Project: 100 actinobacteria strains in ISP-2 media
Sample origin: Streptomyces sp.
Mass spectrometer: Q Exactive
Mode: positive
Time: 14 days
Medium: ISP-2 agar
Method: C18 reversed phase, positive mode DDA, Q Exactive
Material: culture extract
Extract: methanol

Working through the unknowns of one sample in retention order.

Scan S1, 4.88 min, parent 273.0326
129.996 : 255 = C4H4NO2S+
144.044 : 1000 = C9H6NO+
145.048 : 58
273.033 : 212 = C13H9N2O3S+ precursor
[M+H]+ of C13H8N2O3S, probably Indolokine A5, O=C(O)c1csc(C(=O)c2c[nH]c3ccccc23)n1. Likely class: Indoles and derivatives.
Chance of each structure for C13H8N2O3S [M+H]+: Indolokine A5, O=C(O)c1csc(C(=O)c2c[nH]c3ccccc23)n1 0.74; 1H-indole-3-carbonyl 1,3-thiazole-4-carboxylate, O=C(OC(=O)c1c[nH]c2ccccc12)c1cscn1 0.03; not listed 0.23

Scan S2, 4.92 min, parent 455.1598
107.049 : 88 = C7H7O+
130.065 : 1000 = C9H8N+
131.068 : 61
144.044 : 48 = C9H6NO+
186.055 : 128 = C11H8NO2+
209.968 : 88
230.045 : 185 = C12H8NO4+
237.091 : 233 = C16H13O2+
324.087 : 511 = C18H14NO5+
325.090 : 62
326.102 : 66 = C18H16NO5+
327.026 : 42
409.154 : 63 = C26H21N2O3+ (loss of CH2O2)
455.160 : 113 = C27H23N2O5+ precursor
Ion formula probably C27H23N2O5+.

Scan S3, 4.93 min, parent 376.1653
130.065 : 1000 = C9H8N+
131.068 : 54
156.081 : 95 = C11H10N+
173.107 : 179 = C11H13N2+
215.118 : 210 = C13H15N2O+
C22H22N3O3+; most likely C22H21N3O3 as [M+H]+. No structure assigned.
Chance of each structure for C22H21N3O3 [M+H]+: O=C(Cc1c[nH]c2ccccc12)NC(CCc1c[nH]c2ccccc12)C(=O)O 0.25; not listed 0.75

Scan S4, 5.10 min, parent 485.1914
263.118 : 245 = C17H15N2O+
275.118 : 91 = C18H15N2O+
291.113 : 832 = C18H15N2O2+
292.116 : 80
379.165 : 460 = C22H23N2O4+
380.168 : 54
397.176 : 200 = C22H25N2O5+ (loss of C3H4O3)
407.160 : 101 = C23H23N2O5+ (loss of C2H6O3)
425.170 : 1000 = C23H25N2O6+ (loss of C2H4O2)
426.174 : 171
467.181 : 73 = C25H27N2O7+ (loss of H2O)
485.191 : 78 = C25H29N2O8+ precursor
C25H29N2O8+; most likely C25H28N2O8 as [M+H]+. No structure assigned.

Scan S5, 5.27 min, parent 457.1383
120.081 : 557 = C8H10N+
166.086 : 153 = C9H12NO2+
236.070 : 606 = C15H10NO2+
237.074 : 48
254.081 : 174 = C15H12NO3+
264.065 : 1000 = C16H10NO3+
265.069 : 100
Ion formula probably C26H21N2O6+.

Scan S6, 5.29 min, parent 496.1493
146.060 : 58 = C9H8NO+
159.092 : 584 = C10H11N2+
188.071 : 1000 = C11H10NO2+
189.074 : 61
205.097 : 271 = C11H13N2O2+
236.071 : 384 = C15H10NO2+
254.081 : 93 = C15H12NO3+
264.065 : 625 = C16H10NO3+
265.069 : 48
405.123 : 59 = C26H17N2O3+ (loss of C2H5NO3)
433.117 : 75 = C27H17N2O4+ (loss of CH5NO2)
450.144 : 74 = C27H20N3O4+ (loss of CH2O2)
Ion formula probably C28H22N3O6+. Likely class: Carboxylic acids and derivatives.
Chance of each structure for C28H21N3O6 [M+H]+: O=C(C=CC(=O)NC(Cc1c[nH]c2ccccc12)C(=O)O)Nc1ccc2c(c1)oc(=O)c1ccccc12 (in silico) 0.11; not listed 0.89

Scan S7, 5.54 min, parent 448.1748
119.049 : 40 = C8H7O+
120.081 : 626 = C8H10N+
123.044 : 66 = C7H7O2+
131.049 : 43 = C9H7O+
136.076 : 1000 = C8H10NO+
137.079 : 48
147.044 : 40 = C9H7O2+
165.055 : 144 = C9H9O3+
166.086 : 133 = C9H12NO2+
238.123 : 194 = C16H16NO+
254.117 : 658 = C16H16NO2+
255.121 : 66
330.133 : 47 = C18H20NO5+
Ion formula probably C26H26NO6+. Another ion of the same compound would help confirm this.

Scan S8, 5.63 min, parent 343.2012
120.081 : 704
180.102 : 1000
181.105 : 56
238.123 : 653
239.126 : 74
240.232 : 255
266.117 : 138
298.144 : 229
Mass differences fit C2H7N to 298.144. Ranked ion formulas (unconfirmed): C20H27N2O3+ 0.77. Top candidate: [M+H]+ of C20H26N2O3. Assuming C20H27N2O3+: peaks explained: 298.144 C18H20NO3+, 266.117 C17H16NO2+, 238.123 C16H16NO+, 180.102 C10H14NO2+, 120.081 C8H10N+.

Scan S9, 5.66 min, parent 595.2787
120.081 : 681 = C8H10N+
180.102 : 1000 = C10H14NO2+
181.105 : 55
238.123 : 611 = C16H16NO+
239.126 : 69
266.117 : 143 = C17H16NO2+
298.144 : 226 = C18H20NO3+
Ion formula probably C36H39N2O6+. Another ion of the same compound would help confirm this.

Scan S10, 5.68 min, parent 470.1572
101.060 : 27 = C5H9O2+
113.060 : 37 = C6H9O2+
123.042 : 30 = C5H8NaO2+
137.057 : 29 = C6H10NaO2+
144.044 : 24 = C9H6NO+
173.078 : 30 = C6H14NaO4+
189.052 : 36 = C9H10NaO3+
304.094 : 37 = C17H15NNaO3+
322.105 : 571 = C17H17NNaO4+
323.108 : 75
470.157 : 1000 = C26H25NNaO6+ precursor
C26H25NNaO6+; most likely C26H25NO6 as [M+Na]+. No structure assigned.

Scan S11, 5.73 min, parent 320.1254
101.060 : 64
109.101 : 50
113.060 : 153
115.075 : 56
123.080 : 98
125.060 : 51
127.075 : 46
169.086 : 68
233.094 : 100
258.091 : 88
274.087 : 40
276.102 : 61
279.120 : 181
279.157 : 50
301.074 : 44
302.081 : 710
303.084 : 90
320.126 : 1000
The ion is C18H19NNaO3+. Another ion of the same compound would help confirm this.

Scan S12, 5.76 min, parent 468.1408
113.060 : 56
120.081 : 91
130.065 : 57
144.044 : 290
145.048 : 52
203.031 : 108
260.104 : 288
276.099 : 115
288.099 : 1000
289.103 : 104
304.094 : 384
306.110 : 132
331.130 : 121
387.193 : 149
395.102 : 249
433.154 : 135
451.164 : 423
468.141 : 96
By mass alone: 130.065 C9H8N+, 120.081 C8H10N+.

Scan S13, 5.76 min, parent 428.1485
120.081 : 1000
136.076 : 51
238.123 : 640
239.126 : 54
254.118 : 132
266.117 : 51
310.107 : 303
By mass alone: 136.076 C8H10NO+, 120.081 C8H10N+. Possible markers: 120.081 (phenylalanine immonium). Ranked ion formulas (unconfirmed): C18H26N3O7S+ 0.28.

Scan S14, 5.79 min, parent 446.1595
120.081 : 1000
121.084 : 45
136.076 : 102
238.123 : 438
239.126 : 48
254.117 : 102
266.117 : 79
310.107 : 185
By mass alone: 120.081 C8H10N+. Possible markers: 120.081 (phenylalanine immonium). Ranked ion formulas (unconfirmed): C18H28N3O8S+ 0.26.

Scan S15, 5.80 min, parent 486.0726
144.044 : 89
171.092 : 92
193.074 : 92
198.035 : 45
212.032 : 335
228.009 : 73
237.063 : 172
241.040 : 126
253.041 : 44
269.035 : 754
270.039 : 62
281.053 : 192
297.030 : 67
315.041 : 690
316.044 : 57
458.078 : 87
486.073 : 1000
Mass differences fit CO to 458.078. By mass alone: 171.092 C11H11N2+.

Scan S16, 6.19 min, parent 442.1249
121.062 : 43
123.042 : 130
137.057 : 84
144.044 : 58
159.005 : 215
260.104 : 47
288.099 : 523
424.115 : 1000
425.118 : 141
Mass differences fit H2O to 424.115. Ranked ion formulas (unconfirmed): C16H25N3NaO8S+ 0.28; C24H21NNaO6+ 0.10.

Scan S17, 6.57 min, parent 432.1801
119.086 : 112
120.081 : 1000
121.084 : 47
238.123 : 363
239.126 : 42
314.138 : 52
By mass alone: 120.081 C8H10N+, 119.086 C9H11+. Possible markers: 120.081 (phenylalanine immonium). Ranked ion formulas (unconfirmed): C18H30N3O7S+ 0.32.

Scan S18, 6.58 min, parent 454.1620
113.060 : 27 = C6H9O2+
123.080 : 28 = C8H11O+
189.052 : 32 = C9H10NaO3+
288.100 : 47 = C17H15NNaO2+
306.110 : 681 = C17H17NNaO3+
307.113 : 71
454.162 : 1000 = C26H25NNaO5+ precursor
Ion formula probably C26H25NNaO5+. Another ion of the same compound would help confirm this.

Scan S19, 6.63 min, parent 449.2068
120.081 : 1000 = C8H10N+
121.084 : 43
238.122 : 952 = C16H16NO+
239.126 : 96
266.117 : 255 = C17H16NO2+
314.138 : 152 = C18H20NO4+
C26H29N2O5+; most likely C26H28N2O5 as [M+H]+. No structure assigned.

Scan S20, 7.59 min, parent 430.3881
311.294 : 1000 = C20H39O2+
312.298 : 115
430.389 : 307 = C25H52NO4+ precursor
Ion formula probably C25H52NO4+.
Chance of each structure: bis(2-hydroxyethyl)-methyl-(2-octadecanoyloxyethyl)azanium, CCCCCCCCCCCCCCCCCC(=O)OCC[N+](C)(CCO)CCO as [M]+ 0.23; 2-(2-prop-2-enoxyethoxy)ethyl octadecanoate, C=CCOCCOCCOC(=O)CCCCCCCCCCCCCCCCC as [M+NH4]+ 0.07; not listed 0.70

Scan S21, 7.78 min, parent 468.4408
133.086 : 595
177.112 : 205
195.123 : 62
239.149 : 36
283.175 : 422
284.178 : 33
311.294 : 155 = C20H39O2+
328.321 : 126 = C20H42NO2+
368.352 : 704 = C23H46NO2+
369.356 : 87
468.441 : 1000 = C29H58NO3+ precursor
C29H58NO3+; most likely C29H57NO3 as [M+H]+. No structure assigned.
Chance of each structure for C29H57NO3 [M+H]+: CCCCCCCCCCCCCCCCCC(=O)OCCN1C(C)(C)CC(O)CC1(C)C 0.47; not listed 0.53

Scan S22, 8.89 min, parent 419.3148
113.060 : 102 = C6H9O2+
123.080 : 78 = C8H11O+
133.050 : 65 = C5H9O4+
149.023 : 1000 = C8H5O3+
166.189 : 54
199.972 : 53
218.843 : 58
226.889 : 66
232.961 : 64
342.205 : 59
402.379 : 63
409.868 : 62
419.313 : 165 = C26H43O4+ precursor
C26H43O4+; most likely C26H42O4 as [M+H]+. No structure assigned. Likely class: Benzene and substituted derivatives.
Chance of each structure for C26H42O4 [M+H]+: Diisononyl phthalate, CC(C)CCCCCCOC(=O)c1ccccc1C(=O)OCCCCCCC(C)C 0.07; Octyl decyl phthalate, CCCCCCCCCCOC(=O)c1ccccc1C(=O)OCCCCCCCC 0.05; 2-O-(5-methylhexyl) 1-O-undecyl benzene-1,2-dicarboxylate, CCCCCCCCCCCOC(=O)c1ccccc1C(=O)OCCCCC(C)C 0.03; 1-O-dodecyl 2-O-(4-methylpentyl) benzene-1,2-dicarboxylate, CCCCCCCCCCCCOC(=O)c1ccccc1C(=O)OCCCC(C)C 0.03; not listed 0.82

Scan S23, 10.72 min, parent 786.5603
120.966 : 50
347.292 : 63 = C21H40NaO2+
361.308 : 127 = C22H42NaO2+
443.253 : 46 = C21H41NaO6P+
457.269 : 95 = C22H43NaO6P+
609.545 : 162
631.527 : 468
632.530 : 104
729.504 : 1000 = C38H75NaO9P+ (loss of C3H7N)
730.508 : 240
A weak lead: PE 36:0;O, C41H82NO9P, [M+Na]+.

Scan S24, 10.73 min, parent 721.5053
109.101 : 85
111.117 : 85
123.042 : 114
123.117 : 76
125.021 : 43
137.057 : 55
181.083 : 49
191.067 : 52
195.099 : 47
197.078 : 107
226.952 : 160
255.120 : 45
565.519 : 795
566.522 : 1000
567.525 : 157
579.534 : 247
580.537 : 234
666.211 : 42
By mass alone: 123.117 C9H15+, 111.117 C8H15+, 109.101 C8H13+.
